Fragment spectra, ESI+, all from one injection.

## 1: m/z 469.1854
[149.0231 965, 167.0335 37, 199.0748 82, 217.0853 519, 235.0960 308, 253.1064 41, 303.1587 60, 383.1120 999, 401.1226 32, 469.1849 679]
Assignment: Best ion formula, uncertain: C26H29O8+. Estimated probability 0.58. RT 783 s.
Fragment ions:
469.1849 precursor
383.1120 C21H19O7+ (loss of C5H10O)
303.1587 C18H23O4+ (loss of C8H6O4)
253.1064 C13H17O5+
235.0960 C13H15O4+
217.0853 C13H13O3+
199.0748 C13H11O2+
149.0231 C8H5O3+

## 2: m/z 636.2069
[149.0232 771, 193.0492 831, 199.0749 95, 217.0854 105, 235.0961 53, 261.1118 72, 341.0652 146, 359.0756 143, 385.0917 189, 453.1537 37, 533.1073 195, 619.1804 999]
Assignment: C33H34NO12+; most likely C33H30O12 as [M+NH4]+. No structure assigned. Estimated probability 0.87. RT 748 s.
Fragment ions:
619.1804 C33H31O12+ (loss of NH3)
533.1073 C28H21O11+ (loss of C5H13NO)
385.0917 C20H17O8+
359.0756 C18H15O8+
341.0652 C18H13O7+
261.1118 C15H17O4+
235.0961 C13H15O4+
217.0854 C13H13O3+
199.0749 C13H11O2+
193.0492 C10H9O4+
149.0232 C8H5O3+

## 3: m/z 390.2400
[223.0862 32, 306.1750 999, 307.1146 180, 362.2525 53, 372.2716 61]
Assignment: Best ion formula, uncertain: C21H32N3O4+. A better scan would help confirm this. RT 666 s.

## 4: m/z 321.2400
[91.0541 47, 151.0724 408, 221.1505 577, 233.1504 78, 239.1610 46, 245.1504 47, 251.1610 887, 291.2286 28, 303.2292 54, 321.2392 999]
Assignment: Best ion formula, uncertain: C18H34NaO3+. This spectrum alone may not be enough to confirm it. Estimated probability 0.71. RT 683 s.
Fragment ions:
321.2392 precursor
303.2292 C18H32NaO2+ (loss of H2O)
251.1610 C13H24NaO3+ (loss of C5H10)
239.1610 C12H24NaO3+ (loss of C6H10)
233.1504 C13H22NaO2+ (loss of C5H12O)
221.1505 C12H22NaO2+ (loss of C6H12O)
151.0724 C7H12NaO2+ (loss of C11H22O)
91.0541 C7H7+

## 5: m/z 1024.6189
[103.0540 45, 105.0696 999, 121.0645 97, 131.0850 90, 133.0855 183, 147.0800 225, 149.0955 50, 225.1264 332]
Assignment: Small ions: 131.0850 C10H11+, 105.0696 C8H9+. RT 812 s.

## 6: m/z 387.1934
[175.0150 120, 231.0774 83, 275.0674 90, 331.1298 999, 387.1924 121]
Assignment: Losses from the precursor: C4H8 to 331.1298. Candidate ion formulas, none certain: C19H32O6P+, score 0.24. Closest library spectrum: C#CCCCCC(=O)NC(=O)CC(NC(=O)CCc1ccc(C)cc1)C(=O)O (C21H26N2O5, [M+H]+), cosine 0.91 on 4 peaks; too weak to name it. RT 677 s.

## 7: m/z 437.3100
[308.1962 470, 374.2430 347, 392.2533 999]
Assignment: Best ion formula, uncertain: C23H41N4O4+. Estimated probability 0.54. RT 660 s.
Fragment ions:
392.2533 C21H34N3O4+ (loss of C2H7N)
374.2430 C21H32N3O3+ (loss of C2H9NO)
308.1962 C16H26N3O3+ (loss of C7H15NO)

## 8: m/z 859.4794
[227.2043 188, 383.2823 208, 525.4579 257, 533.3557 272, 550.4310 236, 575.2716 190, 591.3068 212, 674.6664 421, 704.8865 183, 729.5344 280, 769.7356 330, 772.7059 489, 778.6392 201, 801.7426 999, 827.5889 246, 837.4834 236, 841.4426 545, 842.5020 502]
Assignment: Best ion formula, uncertain: C42H71N2O16+. Another ion of the same compound would help confirm this. Some main peaks are unassigned, so the spectrum may be mixed. RT 703 s.

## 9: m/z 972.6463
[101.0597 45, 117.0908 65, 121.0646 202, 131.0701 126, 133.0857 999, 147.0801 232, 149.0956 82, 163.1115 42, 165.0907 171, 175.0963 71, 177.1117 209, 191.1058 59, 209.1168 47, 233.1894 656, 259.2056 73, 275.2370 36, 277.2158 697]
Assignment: C48H94NO18+; most likely C48H90O18 as [M+NH4]+. No structure assigned. Estimated probability 0.71. RT 799 s.
Possible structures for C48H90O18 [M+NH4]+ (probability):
CC(C)(C)CC(C)(C)c1ccc(OCCOCCOCCOCCOCCOCCOCCOCCOCCOCCOCCOCCOCCOCCOCCOCCOCCO)cc1 0.20
CCCCCCCCc1ccc(OCCOCCOCCOCCOCCOCCOCCOCCOCCOCCOCCOCCOCCOCCOCCOCCOCCO)cc1 0.18
something else 0.62
Fragment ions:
277.2158 C18H29O2+
259.2056 C18H27O+
233.1894 C16H25O+
209.1168 C12H17O3+
191.1058 C12H15O2+
177.1117 C8H17O4+
175.0963 C8H15O4+
165.0907 C10H13O2+
163.1115 C11H15O+
149.0956 C10H13O+
147.0801 C10H11O+
133.0857 C6H13O3+
131.0701 C6H11O3+
121.0646 C8H9O+
117.0908 C6H13O2+
101.0597 C5H9O2+

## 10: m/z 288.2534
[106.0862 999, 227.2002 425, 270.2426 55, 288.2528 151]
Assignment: Likely Lauryl diethanolamide, CCCCCCCCCCCC(=O)N(CCO)CCO or a close isomer (C16H33NO3, [M+H]+). Likely class: Fatty Acyls. Estimated probability 0.83. RT 801 s.
Possible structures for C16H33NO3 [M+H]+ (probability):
Lauryl diethanolamide, CCCCCCCCCCCC(=O)N(CCO)CCO 0.43
something else 0.57
Fragment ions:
288.2528 precursor
270.2426 C16H32NO2+ (loss of H2O)
227.2002 C14H27O2+ (loss of C2H7NO)
106.0862 C4H12NO2+ (loss of C12H22O)

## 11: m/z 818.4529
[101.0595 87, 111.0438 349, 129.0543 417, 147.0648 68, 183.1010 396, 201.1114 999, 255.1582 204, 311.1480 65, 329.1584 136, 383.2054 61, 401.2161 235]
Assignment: [M+NH4]+ of C40H64O16; best candidate, uncertain: O=C1CCCCC(=O)OCCCCOC(=O)CCCCC(=O)OCCCCOC(=O)CCCCC(=O)OCCCCOC(=O)CCCCC(=O)OCCCCO1. Estimated probability 0.61. RT 765 s.
Possible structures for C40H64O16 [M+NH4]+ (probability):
O=C1CCCCC(=O)OCCCCOC(=O)CCCCC(=O)OCCCCOC(=O)CCCCC(=O)OCCCCOC(=O)CCCCC(=O)OCCCCO1 0.61
something else 0.39
Fragment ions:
401.2161 C20H33O8+
383.2054 C20H31O7+
329.1584 C16H25O7+
311.1480 C16H23O6+
255.1582 C14H23O4+
201.1114 C10H17O4+
183.1010 C10H15O3+
147.0648 C6H11O4+
129.0543 C6H9O3+
111.0438 C6H7O2+
101.0595 C5H9O2+

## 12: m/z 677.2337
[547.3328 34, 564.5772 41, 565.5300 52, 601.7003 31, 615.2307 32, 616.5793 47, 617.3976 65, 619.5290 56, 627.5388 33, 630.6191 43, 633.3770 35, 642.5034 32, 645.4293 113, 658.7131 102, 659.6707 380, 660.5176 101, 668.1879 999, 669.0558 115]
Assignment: Best ion formula, uncertain: C35H37N2O12+. Another ion of the same compound would help confirm this. Some main peaks are unassigned, so the spectrum may be mixed. RT 750 s.

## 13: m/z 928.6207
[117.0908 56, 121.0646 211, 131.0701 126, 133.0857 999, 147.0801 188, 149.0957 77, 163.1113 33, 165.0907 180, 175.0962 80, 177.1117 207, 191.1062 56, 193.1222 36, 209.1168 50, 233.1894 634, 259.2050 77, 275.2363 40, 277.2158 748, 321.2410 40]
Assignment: [M+NH4]+ of C46H86O17; a weak lead is CCCCCCCCc1ccc(OCCOCCOCCOCCOCCOCCOCCOCCOCCOCCOCCOCCOCCOCCOCCOCCO)cc1 or something close to it. Estimated probability 0.50. RT 807 s.
Possible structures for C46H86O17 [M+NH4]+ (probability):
CC(C)(C)CC(C)(C)c1ccc(OCCOCCOCCOCCOCCOCCOCCOCCOCCOCCOCCOCCOCCOCCOCCOCCO)cc1 0.27
CCCCCCCCc1ccc(OCCOCCOCCOCCOCCOCCOCCOCCOCCOCCOCCOCCOCCOCCOCCOCCO)cc1 0.13
something else 0.60
Fragment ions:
321.2410 C20H33O3+
277.2158 C18H29O2+
275.2363 C19H31O+
259.2050 C18H27O+
233.1894 C16H25O+
209.1168 C12H17O3+
191.1062 C12H15O2+
177.1117 C8H17O4+
175.0962 C8H15O4+
165.0907 C10H13O2+
149.0957 C10H13O+
147.0801 C10H11O+
133.0857 C6H13O3+
131.0701 C6H11O3+
121.0646 C8H9O+
117.0908 C6H13O2+

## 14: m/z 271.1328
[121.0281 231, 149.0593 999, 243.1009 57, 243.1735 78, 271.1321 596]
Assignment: [M+H]+ of C17H18O3; a weak lead is bis(4-ethoxyphenyl)methanone, CCOc1ccc(C(=O)c2ccc(OCC)cc2)cc1 or something close to it. Likely class: Benzene and substituted derivatives. Estimated probability 0.52. RT 727 s.
Possible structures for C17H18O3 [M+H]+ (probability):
bis(4-ethoxyphenyl)methanone, CCOc1ccc(C(=O)c2ccc(OCC)cc2)cc1 0.44
bis(3-ethyl-4-hydroxyphenyl)methanone, CCc1cc(C(=O)c2ccc(O)c(CC)c2)ccc1O 0.03
something else 0.53
Fragment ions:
271.1321 precursor
243.1009 C15H15O3+ (loss of C2H4)
149.0593 C9H9O2+ (loss of C8H10O)
121.0281 C7H5O2+ (loss of C10H14O)

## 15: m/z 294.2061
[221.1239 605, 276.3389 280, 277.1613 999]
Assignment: Best ion formula, uncertain: C17H28NO3+. Some main peaks are unassigned, so the spectrum may be mixed. RT 752 s.

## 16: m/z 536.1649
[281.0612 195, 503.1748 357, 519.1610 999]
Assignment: Likely siloxane background ion. A better scan would help confirm this. Estimated probability 0.93. RT 778 s.

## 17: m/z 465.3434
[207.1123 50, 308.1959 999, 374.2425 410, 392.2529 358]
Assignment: Candidate ion formulas, none certain: C25H45N4O4+, score 0.33. RT 666 s.

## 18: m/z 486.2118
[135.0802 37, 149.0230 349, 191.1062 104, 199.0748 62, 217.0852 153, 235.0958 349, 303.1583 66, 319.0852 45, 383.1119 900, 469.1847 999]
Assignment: C26H32NO8+; most likely C26H28O8 as [M+NH4]+. No structure assigned. Estimated probability 0.79. RT 781 s.
Possible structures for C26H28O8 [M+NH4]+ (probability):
CC1(C)COC(=O)c2ccc(cc2)C(=O)OCC(C)(C)COC(=O)c2ccc(cc2)C(=O)OC1 0.12
CC1(C)COC(=O)c2cccc(c2)C(=O)OCC(C)(C)COC(=O)c2cccc(c2)C(=O)OC1 0.12
CC1(C)COC(=O)c2ccccc2C(=O)OCC(C)(C)COC(=O)c2ccccc2C(=O)OC1 0.12
O=C1OCCCCCOC(=O)c2ccc(cc2)C(=O)OCCCCCOC(=O)c2ccc1cc2 0.04
something else 0.60
Fragment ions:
469.1847 C26H29O8+ (loss of NH3)
383.1119 C21H19O7+ (loss of C5H13NO)
303.1583 C18H23O4+ (loss of C8H9NO4)
235.0958 C13H15O4+
217.0852 C13H13O3+
199.0748 C13H11O2+
191.1062 C12H15O2+
149.0230 C8H5O3+

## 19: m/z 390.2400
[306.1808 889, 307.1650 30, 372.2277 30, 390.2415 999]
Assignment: C21H32N3O4+; most likely C21H31N3O4 as [M+H]+. No structure assigned. Estimated probability 0.76. RT 731 s.
Fragment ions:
390.2415 precursor
306.1808 C16H24N3O3+ (loss of C5H8O)

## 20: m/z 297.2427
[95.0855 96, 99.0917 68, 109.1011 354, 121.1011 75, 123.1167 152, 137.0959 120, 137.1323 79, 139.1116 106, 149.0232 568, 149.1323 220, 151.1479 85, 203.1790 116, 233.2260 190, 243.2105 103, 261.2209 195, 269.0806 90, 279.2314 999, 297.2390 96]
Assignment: C18H33O3+; most likely C18H32O3 as [M+H]+. No structure assigned. Estimated probability 0.76. RT 710 s.
Fragment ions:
297.2390 precursor
279.2314 C18H31O2+ (loss of H2O)
261.2209 C18H29O+ (loss of 2 H2O)
243.2105 C18H27+ (loss of 3 H2O)
233.2260 C17H29+ (loss of CH2O2 + H2O)
203.1790 C15H23+ (loss of C3H10O3)
151.1479 C11H19+ (loss of C7H14O3)
149.1323 C11H17+ (loss of C7H16O3)
139.1116 C9H15O+ (loss of C9H18O2)
137.1323 C10H17+ (loss of C8H16O3)
137.0959 C9H13O+ (loss of C9H20O2)
123.1167 C9H15+ (loss of C9H18O3)
121.1011 C9H13+ (loss of C9H20O3)
109.1011 C8H13+ (loss of C10H20O3)
95.0855 C7H11+

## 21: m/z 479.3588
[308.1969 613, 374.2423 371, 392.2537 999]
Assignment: Candidate ion formulas, none certain: C26H47N4O4+, score 0.09. RT 702 s.

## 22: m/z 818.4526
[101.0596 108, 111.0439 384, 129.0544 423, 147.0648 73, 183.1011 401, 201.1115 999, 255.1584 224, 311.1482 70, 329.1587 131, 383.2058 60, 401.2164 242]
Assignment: [M+NH4]+ of C40H64O16; best candidate, uncertain: O=C1CCCCC(=O)OCCCCOC(=O)CCCCC(=O)OCCCCOC(=O)CCCCC(=O)OCCCCOC(=O)CCCCC(=O)OCCCCO1. Estimated probability 0.61. RT 702 s.
Possible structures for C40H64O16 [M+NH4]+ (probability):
O=C1CCCCC(=O)OCCCCOC(=O)CCCCC(=O)OCCCCOC(=O)CCCCC(=O)OCCCCOC(=O)CCCCC(=O)OCCCCO1 0.61
something else 0.39
Fragment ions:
401.2164 C20H33O8+
383.2058 C20H31O7+
329.1587 C16H25O7+
311.1482 C16H23O6+
255.1584 C14H23O4+
201.1115 C10H17O4+
183.1011 C10H15O3+
147.0648 C6H11O4+
129.0544 C6H9O3+
111.0439 C6H7O2+
101.0596 C5H9O2+

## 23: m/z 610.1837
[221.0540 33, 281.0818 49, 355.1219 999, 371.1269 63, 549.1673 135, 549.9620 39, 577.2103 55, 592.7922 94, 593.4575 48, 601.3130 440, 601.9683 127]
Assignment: Likely siloxane background ion. A better scan would help confirm this. Estimated probability 0.93. RT 779 s.

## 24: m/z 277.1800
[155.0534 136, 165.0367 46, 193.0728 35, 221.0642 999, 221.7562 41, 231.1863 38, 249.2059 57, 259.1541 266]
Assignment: Composition C17H25O3+; not identified further. A better scan would help confirm this. Some main peaks are unassigned, so the spectrum may be mixed. RT 675 s.

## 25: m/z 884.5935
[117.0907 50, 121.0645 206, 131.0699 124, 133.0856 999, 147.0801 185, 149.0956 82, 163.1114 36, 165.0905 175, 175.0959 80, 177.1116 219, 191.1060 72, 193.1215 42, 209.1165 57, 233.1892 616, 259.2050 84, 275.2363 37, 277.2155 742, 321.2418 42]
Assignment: C44H86NO16+; most likely C44H82O16 as [M+NH4]+. No structure assigned. Estimated probability 0.72. RT 809 s.
Possible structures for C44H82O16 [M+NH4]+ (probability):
CC(C)(C)CC(C)(C)c1ccc(OCCOCCOCCOCCOCCOCCOCCOCCOCCOCCOCCOCCOCCOCCOCCO)cc1 0.24
CCCCCCCCc1ccc(OCCOCCOCCOCCOCCOCCOCCOCCOCCOCCOCCOCCOCCOCCOCCO)cc1 0.12
something else 0.64
Fragment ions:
321.2418 C20H33O3+
277.2155 C18H29O2+
259.2050 C18H27O+
233.1892 C16H25O+
209.1165 C12H17O3+
193.1215 C12H17O2+
191.1060 C12H15O2+
177.1116 C8H17O4+
175.0959 C8H15O4+
165.0905 C10H13O2+
149.0956 C10H13O+
147.0801 C10H11O+
133.0856 C6H13O3+
131.0699 C6H11O3+
121.0645 C8H9O+
117.0907 C6H13O2+

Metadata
Species: Homo sapiens
Mass spectrometer: LTQ Orbitrap Velos
Study design: Lipidomics of primary human lung fibroblasts infected with recombinant MERS coronavirus (icMERS-CoV) or mock-infected, sampled over a 0 to 48 h time course. The design aims to capture host lipid responses to infection.
Preparation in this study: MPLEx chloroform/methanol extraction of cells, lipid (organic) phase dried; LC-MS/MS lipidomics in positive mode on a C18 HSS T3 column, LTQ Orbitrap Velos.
This injection: time: 12 h; method: lipidomics LC-MS/MS, HSST3 column, positive mode; material: primary lung fibroblasts; treatment: icMERS-CoV infection
Dataset: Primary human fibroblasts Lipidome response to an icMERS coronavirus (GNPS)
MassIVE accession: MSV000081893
